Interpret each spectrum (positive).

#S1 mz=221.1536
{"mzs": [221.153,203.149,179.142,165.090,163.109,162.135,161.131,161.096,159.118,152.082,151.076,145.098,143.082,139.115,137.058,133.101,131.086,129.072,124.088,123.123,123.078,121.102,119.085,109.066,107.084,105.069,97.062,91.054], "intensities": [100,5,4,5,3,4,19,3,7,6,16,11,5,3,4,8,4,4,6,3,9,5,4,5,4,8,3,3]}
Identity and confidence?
The ion is C14H21O2+. Eluted at 233 s.

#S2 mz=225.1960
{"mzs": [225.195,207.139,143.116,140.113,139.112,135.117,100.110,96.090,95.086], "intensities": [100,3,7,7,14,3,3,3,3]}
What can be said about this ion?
Best ion formula, uncertain: C13H25N2O+. A better scan would help confirm this. Eluted at 203 s.

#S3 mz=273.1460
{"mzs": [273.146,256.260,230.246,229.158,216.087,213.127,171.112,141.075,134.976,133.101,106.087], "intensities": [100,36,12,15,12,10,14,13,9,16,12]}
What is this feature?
Best ion formula, uncertain: C15H22NaO3+. A better scan would help confirm this. Eluted at 196 s.

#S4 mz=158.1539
{"mzs": [158.154,146.006,116.110,116.006,102.092], "intensities": [100,2,4,3,21], "assignment": ["precursor","","","","C5H12NO+ loss of C4H8"]}
Best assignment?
Ion C9H20NO+, likely [M+H]+ of C9H19NO; structure open. A better scan would help confirm this. Eluted at 198 s.
Candidates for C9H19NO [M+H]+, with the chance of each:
  0.10 N-(2-methylpropyl)pentanamide, CCCCC(=O)NCC(C)C
  0.90 something else

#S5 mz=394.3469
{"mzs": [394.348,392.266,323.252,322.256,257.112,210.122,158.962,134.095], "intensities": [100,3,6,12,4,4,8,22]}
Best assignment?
The ion is C28H44N+. A better scan would help confirm this. Eluted at 659 s.

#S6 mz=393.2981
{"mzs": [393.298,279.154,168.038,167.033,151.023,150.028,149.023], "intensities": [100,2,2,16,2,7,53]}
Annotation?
Ion C22H42NaO4+, likely [M+Na]+ of C22H42O4; structure open. Eluted at 598 s.

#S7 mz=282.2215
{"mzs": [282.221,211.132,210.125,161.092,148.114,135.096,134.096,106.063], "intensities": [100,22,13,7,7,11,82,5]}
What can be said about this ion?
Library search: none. Candidate ion formulas, none certain: C20H28N+, score 0.14. Fragments with one fitting formula: 134.096 C9H12N+. Eluted at 508 s.

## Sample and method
Species: Cyanobacteria
MS platform: maXis
Study design: A library of fractions from cyanobacterial collections was profiled by LC-MS/MS for natural product discovery on plates 32, 33 and 34. Runs are fractions of different collections plus solvent blanks; no experimental groups are compared.
Dataset: Cyanobacteria Plate 32 33 34
